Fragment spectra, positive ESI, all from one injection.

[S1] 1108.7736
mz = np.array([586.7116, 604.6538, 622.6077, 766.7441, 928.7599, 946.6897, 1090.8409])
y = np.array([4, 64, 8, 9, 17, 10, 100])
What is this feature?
Tentative composition C58H110NO18+. A better scan would help confirm this. Some main peaks are unassigned, so the spectrum may be mixed. RT = 3535 s

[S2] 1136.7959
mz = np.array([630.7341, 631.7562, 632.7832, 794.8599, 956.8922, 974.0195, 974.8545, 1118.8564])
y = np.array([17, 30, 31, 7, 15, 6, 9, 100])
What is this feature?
Tentative composition C60H112NO18+. The selected precursor is its M+2 isotope peak. RT = 3537 s

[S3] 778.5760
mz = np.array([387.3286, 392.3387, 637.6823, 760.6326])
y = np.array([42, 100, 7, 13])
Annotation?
Tentative composition C45H81NO7P+. RT = 3541 s

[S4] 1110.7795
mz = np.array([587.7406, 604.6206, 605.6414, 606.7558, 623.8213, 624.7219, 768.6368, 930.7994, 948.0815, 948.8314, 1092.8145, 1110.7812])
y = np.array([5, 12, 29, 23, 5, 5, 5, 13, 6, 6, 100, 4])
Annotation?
Tentative composition C58H110NO18+. The selected precursor is its M+2 isotope peak. RT = 3542 s

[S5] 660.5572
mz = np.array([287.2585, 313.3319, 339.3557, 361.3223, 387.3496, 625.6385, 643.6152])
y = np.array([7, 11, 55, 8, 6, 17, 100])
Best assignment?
The ion is C41H74NO5+. A better scan would help confirm this. Some main peaks are unassigned, so the spectrum may be mixed. RT = 3550 s

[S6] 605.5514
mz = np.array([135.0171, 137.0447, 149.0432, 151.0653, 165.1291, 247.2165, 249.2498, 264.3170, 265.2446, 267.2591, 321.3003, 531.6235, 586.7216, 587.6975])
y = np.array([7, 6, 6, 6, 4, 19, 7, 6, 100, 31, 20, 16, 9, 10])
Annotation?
Tentative composition C39H73O4+. A better scan would help confirm this. Some main peaks are unassigned, so the spectrum may be mixed. RT = 3560 s

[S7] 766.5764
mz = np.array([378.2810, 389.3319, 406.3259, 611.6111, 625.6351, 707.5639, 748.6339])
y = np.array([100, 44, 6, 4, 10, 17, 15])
label = ["C26H36NO+", "", "", "", "", "C42H78NO5P+•", ""]
Annotation?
Tentative composition C44H81NO7P+. RT = 3567 s

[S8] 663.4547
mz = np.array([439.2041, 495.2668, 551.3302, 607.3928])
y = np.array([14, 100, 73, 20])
label = ["C26H32O4P+", "C30H40O4P+ loss of C12H24", "C34H48O4P+ loss of C8H16", "C38H56O4P+ loss of C4H8"]
Best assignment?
Likely Tris(2,4-di-tert-butylphenyl)phosphate, CC(C)(C)c1ccc(OP(=O)(Oc2ccc(C(C)(C)C)cc2C(C)(C)C)Oc2ccc(C(C)(C)C)cc2C(C)(C)C)c(C(C)(C)C)c1 (C42H63O4P, [M+H]+). RT = 3580 s.
Candidates for C42H63O4P [M+H]+, with the chance of each: Tris(2,4-di-tert-butylphenyl)phosphate, CC(C)(C)c1ccc(OP(=O)(Oc2ccc(C(C)(C)C)cc2C(C)(C)C)Oc2ccc(C(C)(C)C)cc2C(C)(C)C)c(C(C)(C)C)c1 (80%) | tris(3,5-ditert-butylphenyl) phosphate, CC(C)(C)c1cc(OP(=O)(Oc2cc(C(C)(C)C)cc(C(C)(C)C)c2)Oc2cc(C(C)(C)C)cc(C(C)(C)C)c2)cc(C(C)(C)C)c1 (4%) | other (16%)

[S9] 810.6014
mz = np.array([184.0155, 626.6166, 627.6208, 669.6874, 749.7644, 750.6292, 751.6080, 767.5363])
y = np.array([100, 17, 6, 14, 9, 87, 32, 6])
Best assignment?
Tentative composition C46H85NO8P+. A better scan would help confirm this. RT = 3582 s

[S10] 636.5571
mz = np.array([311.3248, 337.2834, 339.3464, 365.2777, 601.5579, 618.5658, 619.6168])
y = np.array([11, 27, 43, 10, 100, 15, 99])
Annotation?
Tentative composition C39H74NO5+. A better scan would help confirm this. Some main peaks are unassigned, so the spectrum may be mixed. RT = 3588 s

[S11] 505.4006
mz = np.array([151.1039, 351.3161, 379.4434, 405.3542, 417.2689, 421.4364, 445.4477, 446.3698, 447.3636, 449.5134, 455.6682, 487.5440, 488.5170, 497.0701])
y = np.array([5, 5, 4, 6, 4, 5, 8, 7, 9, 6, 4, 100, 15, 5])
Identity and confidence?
Tentative composition C30H53N2O4+. A better scan would help confirm this. Some main peaks are unassigned, so the spectrum may be mixed. RT = 3591 s

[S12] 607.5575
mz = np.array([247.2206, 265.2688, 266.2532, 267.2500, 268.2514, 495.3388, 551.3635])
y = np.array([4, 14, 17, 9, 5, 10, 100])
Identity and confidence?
Tentative composition C39H73O4+. The selected precursor is its M+2 isotope peak. RT = 3592 s

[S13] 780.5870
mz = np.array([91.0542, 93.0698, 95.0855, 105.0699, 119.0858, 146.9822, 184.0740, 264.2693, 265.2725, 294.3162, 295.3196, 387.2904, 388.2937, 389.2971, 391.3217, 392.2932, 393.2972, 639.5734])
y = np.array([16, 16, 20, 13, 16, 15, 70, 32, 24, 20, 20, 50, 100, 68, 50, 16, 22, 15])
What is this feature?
By mass alone: 119.0858 C9H11+, 105.0699 C8H9+, 95.0855 C7H11+, 93.0698 C7H9+, 91.0542 C7H7+. Commonly read as 91.0542 (benzyl or tropylium), though other structures fit. Formula: undetermined. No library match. RT = 3596 s

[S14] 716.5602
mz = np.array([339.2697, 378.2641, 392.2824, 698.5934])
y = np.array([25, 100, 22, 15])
label = ["C24H35O+", "C22H36NO4+", "", ""]
Best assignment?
Ion C40H79NO7P+, likely [M+H]+ of C40H78NO7P; structure open. A better scan would help confirm this. RT = 3599 s

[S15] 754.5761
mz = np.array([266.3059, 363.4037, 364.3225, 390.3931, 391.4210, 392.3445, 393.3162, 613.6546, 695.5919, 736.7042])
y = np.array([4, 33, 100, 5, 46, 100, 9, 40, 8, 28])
label = ["", "", "C23H42NO2+", "", "", "", "C28H41O+", "", "", ""]
What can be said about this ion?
The ion is C43H81NO7P+. Class: Glycerophospholipids. A better scan would help confirm this. RT = 3601 s

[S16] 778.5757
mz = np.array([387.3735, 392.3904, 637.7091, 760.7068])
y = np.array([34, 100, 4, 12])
label = ["", "C26H50NO+", "", ""]
Annotation?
The ion is C45H81NO7P+. A better scan would help confirm this. RT = 3606 s

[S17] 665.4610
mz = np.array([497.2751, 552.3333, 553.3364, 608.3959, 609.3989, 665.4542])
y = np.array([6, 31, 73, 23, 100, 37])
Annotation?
Tentative composition C42H64O4P+. The selected precursor is its M+2 isotope peak. RT = 3607 s

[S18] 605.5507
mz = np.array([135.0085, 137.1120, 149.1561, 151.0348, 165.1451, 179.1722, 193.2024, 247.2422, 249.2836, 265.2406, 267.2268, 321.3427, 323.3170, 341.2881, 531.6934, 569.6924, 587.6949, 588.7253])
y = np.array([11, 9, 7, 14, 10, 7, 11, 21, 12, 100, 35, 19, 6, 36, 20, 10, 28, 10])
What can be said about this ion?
The ion is C39H73O4+. A better scan would help confirm this. Some main peaks are unassigned, so the spectrum may be mixed. RT = 3632 s

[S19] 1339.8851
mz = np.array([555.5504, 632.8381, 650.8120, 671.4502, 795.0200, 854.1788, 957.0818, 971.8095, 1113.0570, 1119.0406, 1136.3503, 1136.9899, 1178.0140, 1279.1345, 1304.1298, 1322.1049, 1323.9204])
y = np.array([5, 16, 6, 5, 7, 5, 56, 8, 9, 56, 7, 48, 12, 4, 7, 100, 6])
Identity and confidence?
Tentative composition C68H127N2O23+. This ion alone may not settle the call. Some main peaks are unassigned, so the spectrum may be mixed. RT = 3635 s

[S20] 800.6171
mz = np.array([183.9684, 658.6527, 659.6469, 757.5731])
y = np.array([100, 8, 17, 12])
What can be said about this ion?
Tentative composition C45H87NO8P+. A better scan would help confirm this. Some main peaks are unassigned, so the spectrum may be mixed. RT = 3636 s

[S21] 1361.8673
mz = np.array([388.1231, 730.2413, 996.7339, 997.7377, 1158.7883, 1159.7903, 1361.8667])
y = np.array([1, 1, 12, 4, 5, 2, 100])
label = ["", "", "", "", "C60H113NNaO18+", "", "precursor"]
Which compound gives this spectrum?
Ion C68H126N2NaO23+, likely [M+Na]+ of C68H126N2O23; structure open. RT = 3637 s.
Candidates for C68H126N2O23 [M+Na]+, with the chance of each: Gb4Cer d18:1/24:0, CCCCCCCCCCCCCC=CC(O)C(COC1OC(CO)C(OC2OC(CO)C(OC3OC(CO)C(O)C(OC4OC(CO)C(O)C(O)C4NC(C)=O)C3O)C(O)C2O)C(O)C1O)NC(=O)CCCCCCCCCCCCCCCCCCCCCCC (12%) | other (88%)

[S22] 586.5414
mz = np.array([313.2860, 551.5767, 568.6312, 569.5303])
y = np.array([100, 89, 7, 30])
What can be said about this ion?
Tentative composition C35H72NO5+. A better scan would help confirm this. Some main peaks are unassigned, so the spectrum may be mixed. RT = 3656 s

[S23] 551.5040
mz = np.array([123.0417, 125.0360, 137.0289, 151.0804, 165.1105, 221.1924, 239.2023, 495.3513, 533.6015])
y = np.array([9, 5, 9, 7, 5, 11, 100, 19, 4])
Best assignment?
Tentative composition C35H67O4+. RT = 3657 s

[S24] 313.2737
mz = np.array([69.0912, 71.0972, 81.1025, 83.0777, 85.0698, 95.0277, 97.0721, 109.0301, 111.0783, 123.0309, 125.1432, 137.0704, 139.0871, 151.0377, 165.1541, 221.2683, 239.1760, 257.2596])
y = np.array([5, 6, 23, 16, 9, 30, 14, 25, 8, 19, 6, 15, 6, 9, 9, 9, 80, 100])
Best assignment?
Tentative composition C19H37O3+. A better scan would help confirm this. Some main peaks are unassigned, so the spectrum may be mixed. RT = 3660 s

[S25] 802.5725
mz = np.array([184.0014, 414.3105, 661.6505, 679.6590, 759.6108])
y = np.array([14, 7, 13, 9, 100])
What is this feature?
Tentative composition C45H82NNaO7P+. A better scan would help confirm this. Some main peaks are unassigned, so the spectrum may be mixed. RT = 3665 s

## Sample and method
Source: Homo sapiens
Mass spectrometer: LTQ Orbitrap Velos
Treatment: mock infection (no virus)
Material: primary lung fibroblasts
Method: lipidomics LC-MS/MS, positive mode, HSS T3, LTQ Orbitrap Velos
Time: 36 h
Project: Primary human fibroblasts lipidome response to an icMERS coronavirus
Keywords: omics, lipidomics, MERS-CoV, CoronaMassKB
